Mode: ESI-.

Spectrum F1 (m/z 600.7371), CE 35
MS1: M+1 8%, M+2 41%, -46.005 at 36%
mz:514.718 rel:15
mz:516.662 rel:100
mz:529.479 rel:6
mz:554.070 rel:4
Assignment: Reads as inorganic or metal-containing ion. Elutes at 11.4 min.

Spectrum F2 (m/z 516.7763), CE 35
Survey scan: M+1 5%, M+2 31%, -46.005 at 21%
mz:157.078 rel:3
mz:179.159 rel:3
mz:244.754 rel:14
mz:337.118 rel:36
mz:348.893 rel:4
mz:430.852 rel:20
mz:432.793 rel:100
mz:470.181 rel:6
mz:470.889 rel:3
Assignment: Reads as inorganic or metal-containing ion. Elutes at 11.4 min.

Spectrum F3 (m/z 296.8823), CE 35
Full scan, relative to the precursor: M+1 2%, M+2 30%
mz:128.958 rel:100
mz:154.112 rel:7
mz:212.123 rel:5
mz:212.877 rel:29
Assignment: Reads as inorganic or metal-containing ion. Elutes at 11.6 min.

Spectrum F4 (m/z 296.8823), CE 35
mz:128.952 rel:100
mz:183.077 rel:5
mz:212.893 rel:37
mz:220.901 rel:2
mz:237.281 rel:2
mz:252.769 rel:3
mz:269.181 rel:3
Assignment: Reads as inorganic or metal-containing ion. Elutes at 11.6 min.

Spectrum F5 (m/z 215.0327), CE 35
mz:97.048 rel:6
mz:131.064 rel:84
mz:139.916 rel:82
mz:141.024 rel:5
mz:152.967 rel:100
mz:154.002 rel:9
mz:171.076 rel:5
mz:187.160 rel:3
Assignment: Best ion formula, uncertain: C5H12O7P-. This scan alone may not settle the call. Much of the strong signal is not assigned to this ion. Elutes at 11.7 min.

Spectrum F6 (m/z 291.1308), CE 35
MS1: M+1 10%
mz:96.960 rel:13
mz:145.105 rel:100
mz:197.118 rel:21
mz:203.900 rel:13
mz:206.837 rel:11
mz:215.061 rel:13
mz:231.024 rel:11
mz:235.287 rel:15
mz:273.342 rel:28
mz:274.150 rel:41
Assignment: Ion formula C10H19N4O6-; adduct and structure open. This scan alone may not settle the call. Much of the strong signal is not assigned to this ion. Elutes at 11.8 min.

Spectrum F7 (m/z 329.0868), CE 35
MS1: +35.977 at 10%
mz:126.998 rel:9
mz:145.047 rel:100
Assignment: Tentative formulas, best first: C13H12F3N4O3- 0.13. Elutes at 11.8 min.

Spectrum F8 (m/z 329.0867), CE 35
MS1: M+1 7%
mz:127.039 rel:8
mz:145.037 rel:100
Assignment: Tentative formulas, best first: C13H12F3N4O3- 0.50; C8H18N4O8P- 0.45. Elutes at 11.9 min.

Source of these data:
Listed for the study as a whole: Petroselinum crispum, blank sample
Mass spectrometer: LTQ-FT (Thermo Fisher Scientific)
Sample: treatment: greenhouse grown; organism: Petroselinum crispum; tissue: shoot; cultivar: Paramount
Title: LC-MS analysis of parsley
Repository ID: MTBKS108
